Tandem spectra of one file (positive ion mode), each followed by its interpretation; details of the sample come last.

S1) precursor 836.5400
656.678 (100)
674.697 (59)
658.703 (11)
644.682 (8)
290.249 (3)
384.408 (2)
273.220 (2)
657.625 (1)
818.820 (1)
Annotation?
Tentative composition C46H79NO10P+. This scan alone may not settle the call. Much of the strong signal is not assigned to this ion. RT 3794 s.

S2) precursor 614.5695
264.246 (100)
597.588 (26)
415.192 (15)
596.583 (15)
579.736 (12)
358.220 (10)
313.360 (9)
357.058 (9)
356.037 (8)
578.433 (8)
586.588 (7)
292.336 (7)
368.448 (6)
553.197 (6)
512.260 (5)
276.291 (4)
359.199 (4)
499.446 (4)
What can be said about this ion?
Tentative composition C37H76NO5+. This scan alone may not settle the call. RT 3800 s.

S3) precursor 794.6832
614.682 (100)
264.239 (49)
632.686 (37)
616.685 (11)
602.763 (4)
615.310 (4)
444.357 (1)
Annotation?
The ion is C48H92NO7+. This scan alone may not settle the call. RT 3805 s.

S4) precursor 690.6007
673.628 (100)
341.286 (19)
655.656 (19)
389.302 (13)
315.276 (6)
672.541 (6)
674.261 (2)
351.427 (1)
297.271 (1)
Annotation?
Tentative composition C43H80NO5+. RT 3798 s.

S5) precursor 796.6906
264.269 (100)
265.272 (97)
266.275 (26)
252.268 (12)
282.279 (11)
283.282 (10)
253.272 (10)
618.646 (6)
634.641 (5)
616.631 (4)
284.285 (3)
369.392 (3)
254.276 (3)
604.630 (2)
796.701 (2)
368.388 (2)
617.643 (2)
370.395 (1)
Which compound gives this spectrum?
Tentative composition C48H92NO7+. What was isolated is the M+2 isotope of that ion. RT 3809 s.

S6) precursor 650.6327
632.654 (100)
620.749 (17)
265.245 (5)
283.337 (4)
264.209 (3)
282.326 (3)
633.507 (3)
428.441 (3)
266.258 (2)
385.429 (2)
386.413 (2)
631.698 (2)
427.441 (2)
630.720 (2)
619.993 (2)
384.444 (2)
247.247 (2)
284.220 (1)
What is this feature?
Reads as inorganic or metal-containing ion. This scan alone may not settle the call. RT 3789 s.

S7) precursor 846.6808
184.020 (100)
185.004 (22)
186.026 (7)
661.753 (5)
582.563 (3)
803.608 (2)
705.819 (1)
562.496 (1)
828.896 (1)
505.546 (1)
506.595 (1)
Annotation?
Tentative composition C48H95NO8P+. What was isolated is the M+2 isotope of that ion. RT 3803 s.

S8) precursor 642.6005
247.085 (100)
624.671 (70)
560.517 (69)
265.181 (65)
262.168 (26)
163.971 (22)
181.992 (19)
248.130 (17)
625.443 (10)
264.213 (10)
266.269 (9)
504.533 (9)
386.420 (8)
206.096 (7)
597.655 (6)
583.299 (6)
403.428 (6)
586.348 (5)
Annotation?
Tentative composition C39H80NO5+. RT 3806 s.

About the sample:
Source: Mus musculus
Instrument: LTQ Orbitrap Velos
Sample: method: LC-MS/MS lipidomics, positive mode, C18 150 mm; treatment: wild-type West Nile virus; extract: MPLEx chloroform/methanol, lipid phase; time: 1 days; strain: C57BL/6J; material: brain cortex
Dataset: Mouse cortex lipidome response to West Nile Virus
